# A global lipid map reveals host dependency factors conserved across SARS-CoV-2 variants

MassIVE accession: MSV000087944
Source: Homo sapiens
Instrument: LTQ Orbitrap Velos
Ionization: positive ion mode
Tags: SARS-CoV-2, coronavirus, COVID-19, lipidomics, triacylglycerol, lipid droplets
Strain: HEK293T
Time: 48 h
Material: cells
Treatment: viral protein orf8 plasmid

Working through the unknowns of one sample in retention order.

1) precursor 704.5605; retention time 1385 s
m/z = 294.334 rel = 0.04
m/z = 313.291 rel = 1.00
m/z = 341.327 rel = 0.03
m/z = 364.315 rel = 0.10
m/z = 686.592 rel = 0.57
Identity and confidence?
Best ion formula, uncertain: C39H79NO7P+.

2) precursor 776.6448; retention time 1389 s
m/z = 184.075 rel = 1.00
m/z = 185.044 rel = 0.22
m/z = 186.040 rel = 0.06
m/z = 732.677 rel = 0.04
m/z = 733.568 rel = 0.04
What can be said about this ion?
A weak lead: PC O-36:1, C44H88NO7P, [M+H]+. What was isolated is the M+2 isotope of that ion.

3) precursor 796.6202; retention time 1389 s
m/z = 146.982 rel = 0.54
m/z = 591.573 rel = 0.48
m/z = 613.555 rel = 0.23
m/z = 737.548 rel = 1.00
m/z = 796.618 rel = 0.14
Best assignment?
Best ion formula, uncertain: C44H88NNaO7P+.
Fragment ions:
- 796.618: C44H88NNaO7P+ (precursor)
- 737.548: C41H79NaO7P+
- 591.573: C39H75O3+
- 146.982: C2H5NaO4P+

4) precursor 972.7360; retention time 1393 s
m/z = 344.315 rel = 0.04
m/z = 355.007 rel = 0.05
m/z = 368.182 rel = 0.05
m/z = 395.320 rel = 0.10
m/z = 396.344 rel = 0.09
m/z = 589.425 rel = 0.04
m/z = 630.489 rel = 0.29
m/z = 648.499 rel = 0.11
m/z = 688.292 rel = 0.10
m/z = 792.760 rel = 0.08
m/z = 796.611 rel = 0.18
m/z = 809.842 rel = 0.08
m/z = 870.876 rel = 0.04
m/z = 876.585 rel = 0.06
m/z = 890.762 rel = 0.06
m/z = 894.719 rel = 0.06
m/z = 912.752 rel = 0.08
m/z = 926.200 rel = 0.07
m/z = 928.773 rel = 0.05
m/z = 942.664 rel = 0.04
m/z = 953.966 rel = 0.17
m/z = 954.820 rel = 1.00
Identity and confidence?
Best ion formula, uncertain: C54H102NO13+. This scan alone may not settle the call.

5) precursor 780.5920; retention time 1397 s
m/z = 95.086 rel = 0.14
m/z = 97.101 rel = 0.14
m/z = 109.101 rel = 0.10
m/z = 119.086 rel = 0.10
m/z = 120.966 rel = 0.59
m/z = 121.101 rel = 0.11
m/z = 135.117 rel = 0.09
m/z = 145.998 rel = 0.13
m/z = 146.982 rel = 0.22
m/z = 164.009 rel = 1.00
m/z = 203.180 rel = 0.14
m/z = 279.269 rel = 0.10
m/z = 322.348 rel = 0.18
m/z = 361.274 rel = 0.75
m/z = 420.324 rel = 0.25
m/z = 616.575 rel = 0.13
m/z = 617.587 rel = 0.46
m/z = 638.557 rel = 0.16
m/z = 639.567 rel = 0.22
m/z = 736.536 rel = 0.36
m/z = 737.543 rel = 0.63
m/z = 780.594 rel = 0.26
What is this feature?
Composition C45H83NO7P+; not identified further.

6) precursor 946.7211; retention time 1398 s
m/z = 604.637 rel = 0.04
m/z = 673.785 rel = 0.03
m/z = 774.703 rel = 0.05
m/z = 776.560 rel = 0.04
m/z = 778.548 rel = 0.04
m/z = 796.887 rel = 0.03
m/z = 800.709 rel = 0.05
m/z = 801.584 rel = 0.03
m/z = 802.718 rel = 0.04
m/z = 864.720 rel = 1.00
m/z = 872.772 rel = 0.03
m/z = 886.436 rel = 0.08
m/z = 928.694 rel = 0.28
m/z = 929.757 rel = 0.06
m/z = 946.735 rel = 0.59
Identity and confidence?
Best ion formula, uncertain: C52H100NO13+. This scan alone may not settle the call.

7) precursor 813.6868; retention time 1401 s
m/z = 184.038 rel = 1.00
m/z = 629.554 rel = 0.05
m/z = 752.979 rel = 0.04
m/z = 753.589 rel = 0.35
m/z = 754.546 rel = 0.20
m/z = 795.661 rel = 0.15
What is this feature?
Ion C47H94N2O6P+, likely [M+H]+ of C47H93N2O6P; structure open.
Fragment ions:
- 184.038: C4H11NO5P+

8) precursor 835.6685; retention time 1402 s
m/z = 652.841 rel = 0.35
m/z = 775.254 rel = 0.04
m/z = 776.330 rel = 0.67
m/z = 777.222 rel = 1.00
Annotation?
Composition C47H93N2NaO6P+; not identified further. This scan alone may not settle the call. Some main peaks are unassigned, so the spectrum may be mixed.

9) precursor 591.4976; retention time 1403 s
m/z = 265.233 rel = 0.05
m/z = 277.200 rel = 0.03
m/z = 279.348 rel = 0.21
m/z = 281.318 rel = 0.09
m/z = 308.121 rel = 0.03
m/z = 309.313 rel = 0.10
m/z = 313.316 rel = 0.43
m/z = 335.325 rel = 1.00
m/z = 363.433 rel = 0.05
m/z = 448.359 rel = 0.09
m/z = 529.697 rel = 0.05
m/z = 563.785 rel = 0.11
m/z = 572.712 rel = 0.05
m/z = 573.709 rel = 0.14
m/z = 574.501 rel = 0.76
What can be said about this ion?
Best ion formula, uncertain: C35H68NaO5+. This ion alone may not settle the call.

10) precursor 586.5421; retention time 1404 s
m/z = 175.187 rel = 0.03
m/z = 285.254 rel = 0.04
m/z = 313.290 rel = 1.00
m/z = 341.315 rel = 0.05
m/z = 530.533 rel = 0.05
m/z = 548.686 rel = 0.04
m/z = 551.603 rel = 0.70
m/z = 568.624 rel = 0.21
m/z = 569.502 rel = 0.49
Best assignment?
Composition C35H72NO5+; not identified further. This scan alone may not settle the call.

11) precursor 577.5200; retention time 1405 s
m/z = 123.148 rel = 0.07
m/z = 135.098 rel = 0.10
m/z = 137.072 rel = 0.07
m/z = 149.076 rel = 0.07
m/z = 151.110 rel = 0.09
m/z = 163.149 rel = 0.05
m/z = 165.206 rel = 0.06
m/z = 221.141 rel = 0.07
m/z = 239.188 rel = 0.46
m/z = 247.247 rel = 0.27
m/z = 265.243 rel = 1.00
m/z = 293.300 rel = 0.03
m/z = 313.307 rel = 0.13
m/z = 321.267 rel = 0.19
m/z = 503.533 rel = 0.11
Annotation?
Composition C37H69O4+; not identified further. This scan alone may not settle the call. Some main peaks are unassigned, so the spectrum may be mixed.

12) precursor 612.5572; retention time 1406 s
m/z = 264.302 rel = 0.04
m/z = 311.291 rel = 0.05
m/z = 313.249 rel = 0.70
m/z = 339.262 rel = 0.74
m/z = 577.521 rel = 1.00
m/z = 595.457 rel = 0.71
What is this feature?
Ion C37H74NO5+, likely [M+NH4]+ of C37H70O5; structure open. Some main peaks are unassigned, so the spectrum may be mixed.

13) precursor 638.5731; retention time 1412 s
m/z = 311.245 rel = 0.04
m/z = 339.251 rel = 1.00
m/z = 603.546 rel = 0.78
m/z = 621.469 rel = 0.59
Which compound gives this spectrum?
Best ion formula, uncertain: C39H76NO5+. Some main peaks are unassigned, so the spectrum may be mixed.

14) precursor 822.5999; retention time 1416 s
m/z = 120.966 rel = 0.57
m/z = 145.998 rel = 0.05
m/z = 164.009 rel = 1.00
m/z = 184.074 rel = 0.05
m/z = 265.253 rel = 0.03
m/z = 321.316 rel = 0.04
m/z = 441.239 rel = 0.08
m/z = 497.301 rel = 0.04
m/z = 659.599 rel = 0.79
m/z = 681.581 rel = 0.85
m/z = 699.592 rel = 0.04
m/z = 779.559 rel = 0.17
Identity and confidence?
Ion C45H86NNaO8P+, likely [M+Na]+ of C45H86NO8P; structure open.
Fragment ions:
- 779.559: C43H81NaO8P+
- 699.592: C43H80NaO5+
- 659.599: C43H79O4+
- 497.301: C25H47NaO6P+
- 441.239: C21H39NaO6P+
- 321.316: C22H41O+
- 164.009: C2H8NNaO4P+
- 145.998: C2H6NNaO3P+

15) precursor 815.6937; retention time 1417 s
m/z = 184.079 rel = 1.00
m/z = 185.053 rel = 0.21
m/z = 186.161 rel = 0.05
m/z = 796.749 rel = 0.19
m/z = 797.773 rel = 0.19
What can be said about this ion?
Best ion formula, uncertain: C47H94N2O6P+. What was isolated is the M+2 isotope of that ion.
